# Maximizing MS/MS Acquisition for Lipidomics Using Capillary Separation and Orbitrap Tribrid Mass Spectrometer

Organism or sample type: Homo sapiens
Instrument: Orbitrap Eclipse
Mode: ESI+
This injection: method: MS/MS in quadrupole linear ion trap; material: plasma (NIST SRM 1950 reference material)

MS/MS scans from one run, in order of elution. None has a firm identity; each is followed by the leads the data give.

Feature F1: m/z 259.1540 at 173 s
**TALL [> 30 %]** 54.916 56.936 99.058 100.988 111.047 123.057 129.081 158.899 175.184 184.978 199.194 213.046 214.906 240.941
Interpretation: No formula scored well. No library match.

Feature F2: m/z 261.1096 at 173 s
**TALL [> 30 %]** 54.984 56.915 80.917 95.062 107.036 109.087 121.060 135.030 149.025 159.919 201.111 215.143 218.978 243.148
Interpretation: Best ion formula, uncertain: C13H18NaO4+. Much of the strong signal is not assigned to this ion.

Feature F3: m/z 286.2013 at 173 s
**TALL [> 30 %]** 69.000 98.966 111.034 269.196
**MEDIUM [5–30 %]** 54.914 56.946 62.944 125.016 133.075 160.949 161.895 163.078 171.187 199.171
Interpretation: Best ion formula, uncertain: C15H28NO4+. Much of the strong signal is not assigned to this ion.

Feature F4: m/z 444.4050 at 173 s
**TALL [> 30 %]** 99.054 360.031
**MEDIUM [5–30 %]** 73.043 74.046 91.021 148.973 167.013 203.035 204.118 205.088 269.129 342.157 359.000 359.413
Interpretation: The ion is C26H54NO4+. A better scan would help confirm this. Much of the strong signal is not assigned to this ion.

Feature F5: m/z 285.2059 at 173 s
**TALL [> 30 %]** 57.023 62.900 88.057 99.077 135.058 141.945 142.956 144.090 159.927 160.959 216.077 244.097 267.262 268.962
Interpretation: No formula scored well. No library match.

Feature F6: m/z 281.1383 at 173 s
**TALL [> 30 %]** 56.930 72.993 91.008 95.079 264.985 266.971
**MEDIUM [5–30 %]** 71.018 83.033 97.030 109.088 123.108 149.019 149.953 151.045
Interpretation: Best ion formula, uncertain: C15H21O5+. Much of the strong signal is not assigned to this ion.

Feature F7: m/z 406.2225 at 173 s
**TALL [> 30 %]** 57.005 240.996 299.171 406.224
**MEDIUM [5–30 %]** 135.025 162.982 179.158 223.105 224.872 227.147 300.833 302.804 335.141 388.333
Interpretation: No formula scored well. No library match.

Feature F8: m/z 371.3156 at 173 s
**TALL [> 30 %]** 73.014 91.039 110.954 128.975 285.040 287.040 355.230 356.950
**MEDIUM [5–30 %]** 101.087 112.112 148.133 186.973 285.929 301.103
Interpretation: No formula scored well. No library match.

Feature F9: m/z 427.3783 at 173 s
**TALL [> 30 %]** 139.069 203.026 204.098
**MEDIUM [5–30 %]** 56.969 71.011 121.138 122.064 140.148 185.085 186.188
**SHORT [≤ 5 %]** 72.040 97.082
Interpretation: The ion is C26H51O4+. A better scan would help confirm this. Much of the strong signal is not assigned to this ion.

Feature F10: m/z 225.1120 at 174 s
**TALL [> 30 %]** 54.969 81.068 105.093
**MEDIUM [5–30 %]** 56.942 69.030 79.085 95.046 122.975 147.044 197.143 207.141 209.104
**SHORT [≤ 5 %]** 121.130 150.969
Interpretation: The ion is C12H17O4+. A better scan would help confirm this.

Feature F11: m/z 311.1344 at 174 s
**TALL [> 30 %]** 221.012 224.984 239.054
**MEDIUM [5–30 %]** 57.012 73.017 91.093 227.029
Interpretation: Likely siloxane background ion. A better scan would help confirm this.

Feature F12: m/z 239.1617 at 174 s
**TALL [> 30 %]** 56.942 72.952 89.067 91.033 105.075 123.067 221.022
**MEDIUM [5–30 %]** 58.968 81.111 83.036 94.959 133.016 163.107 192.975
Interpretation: No formula scored well. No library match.

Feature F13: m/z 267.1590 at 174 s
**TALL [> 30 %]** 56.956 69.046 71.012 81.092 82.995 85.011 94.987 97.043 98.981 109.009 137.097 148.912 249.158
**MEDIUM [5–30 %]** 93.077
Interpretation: Best ion formula, uncertain: C15H23O4+. Much of the strong signal is not assigned to this ion.

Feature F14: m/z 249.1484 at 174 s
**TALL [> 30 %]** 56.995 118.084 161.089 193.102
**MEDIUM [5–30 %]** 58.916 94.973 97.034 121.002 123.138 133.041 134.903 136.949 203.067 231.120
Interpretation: No formula scored well. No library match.

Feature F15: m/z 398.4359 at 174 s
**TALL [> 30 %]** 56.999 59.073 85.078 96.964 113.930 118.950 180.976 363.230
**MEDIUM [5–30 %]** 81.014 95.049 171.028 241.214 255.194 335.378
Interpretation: No formula scored well. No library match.

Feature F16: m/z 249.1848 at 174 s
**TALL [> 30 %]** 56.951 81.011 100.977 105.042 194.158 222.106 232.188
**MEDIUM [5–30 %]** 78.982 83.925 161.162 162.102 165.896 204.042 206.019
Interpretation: No formula scored well. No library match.

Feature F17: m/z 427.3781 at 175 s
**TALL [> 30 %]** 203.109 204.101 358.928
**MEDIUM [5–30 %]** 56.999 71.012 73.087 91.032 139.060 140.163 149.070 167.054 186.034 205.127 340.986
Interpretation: The ion is C26H51O4+. A better scan would help confirm this. Much of the strong signal is not assigned to this ion.

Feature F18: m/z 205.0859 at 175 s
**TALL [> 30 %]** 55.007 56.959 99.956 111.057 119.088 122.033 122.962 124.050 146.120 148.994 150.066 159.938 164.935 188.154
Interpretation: Best ion formula, uncertain: C12H13O3+. A better scan would help confirm this. Much of the strong signal is not assigned to this ion.

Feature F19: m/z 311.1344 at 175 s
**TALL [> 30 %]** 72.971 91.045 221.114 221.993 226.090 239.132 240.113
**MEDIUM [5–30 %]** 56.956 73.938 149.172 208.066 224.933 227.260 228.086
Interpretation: Likely siloxane background ion. A better scan would help confirm this.

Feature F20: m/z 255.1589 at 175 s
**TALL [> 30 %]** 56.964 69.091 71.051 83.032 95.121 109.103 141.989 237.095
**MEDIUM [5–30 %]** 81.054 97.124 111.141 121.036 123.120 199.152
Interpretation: Best ion formula, uncertain: C14H23O4+. This ion alone may not settle the call. Much of the strong signal is not assigned to this ion.

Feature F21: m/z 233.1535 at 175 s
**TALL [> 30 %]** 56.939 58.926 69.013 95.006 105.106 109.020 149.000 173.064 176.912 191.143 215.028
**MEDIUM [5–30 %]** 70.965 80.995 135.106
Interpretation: Mass differences fit C2H2O to 191.143. No formula scored well. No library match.

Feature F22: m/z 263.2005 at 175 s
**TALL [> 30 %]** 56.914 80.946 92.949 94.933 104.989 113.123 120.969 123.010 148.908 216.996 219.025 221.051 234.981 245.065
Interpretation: Best ion formula, uncertain: C17H27O2+. Much of the strong signal is not assigned to this ion.

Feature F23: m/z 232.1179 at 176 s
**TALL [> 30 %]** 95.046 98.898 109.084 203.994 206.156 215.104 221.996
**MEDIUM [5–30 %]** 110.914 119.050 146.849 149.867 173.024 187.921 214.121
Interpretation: Best ion formula, uncertain: C10H18NO5+. Much of the strong signal is not assigned to this ion.

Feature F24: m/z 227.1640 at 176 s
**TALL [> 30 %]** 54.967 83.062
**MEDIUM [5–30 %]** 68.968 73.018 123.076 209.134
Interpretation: The ion is C13H23O3+. A better scan would help confirm this. Much of the strong signal is not assigned to this ion.

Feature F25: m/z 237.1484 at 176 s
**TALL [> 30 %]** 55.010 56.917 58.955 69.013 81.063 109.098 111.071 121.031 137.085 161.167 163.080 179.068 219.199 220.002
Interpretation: Best ion formula, uncertain: C14H21O3+. Much of the strong signal is not assigned to this ion.

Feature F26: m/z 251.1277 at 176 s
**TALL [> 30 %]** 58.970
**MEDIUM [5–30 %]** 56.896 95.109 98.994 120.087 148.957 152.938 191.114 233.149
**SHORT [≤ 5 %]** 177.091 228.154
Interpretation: The ion is C14H19O4+. A better scan would help confirm this. Much of the strong signal is not assigned to this ion.

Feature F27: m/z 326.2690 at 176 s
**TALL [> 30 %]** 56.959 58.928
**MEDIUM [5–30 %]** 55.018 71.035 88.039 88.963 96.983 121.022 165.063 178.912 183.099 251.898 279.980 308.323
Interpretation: Best ion formula, uncertain: C19H36NO3+. Much of the strong signal is not assigned to this ion.

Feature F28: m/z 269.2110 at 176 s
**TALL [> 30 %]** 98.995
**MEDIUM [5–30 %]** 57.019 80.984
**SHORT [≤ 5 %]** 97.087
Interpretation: Best ion formula, uncertain: C16H29O3+. This ion alone may not settle the call. Much of the strong signal is not assigned to this ion.

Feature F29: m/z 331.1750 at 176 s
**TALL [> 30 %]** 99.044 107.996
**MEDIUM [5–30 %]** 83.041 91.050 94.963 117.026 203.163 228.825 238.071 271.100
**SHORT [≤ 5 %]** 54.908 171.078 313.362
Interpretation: Best ion formula, uncertain: C16H27O7+.
Peak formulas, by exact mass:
203.163 C11H23O3+
99.044 C5H7O2+
